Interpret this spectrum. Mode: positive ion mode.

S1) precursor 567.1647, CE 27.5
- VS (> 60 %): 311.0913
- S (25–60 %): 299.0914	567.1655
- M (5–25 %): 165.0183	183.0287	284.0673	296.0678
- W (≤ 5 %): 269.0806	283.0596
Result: Candidate ion formulas, none certain: C33H27O9+ 0.71; C19H32N2NaO16+ 0.17. The first would be C33H26O9 as [M+H]+. Assuming C33H27O9+: peaks explained: 311.0913 C18H15O5+, 299.0914 C17H15O5+, 283.0596 C16H11O5+, 269.0806 C16H13O4+, 183.0287 C8H7O5+, 165.0183 C8H5O4+.

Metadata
Species named by the depositors: Coptis chinensis
Instrument: Q Exactive
Study: Reference metabolome of Coptis chinensis, several tissues, redundant spectra removed
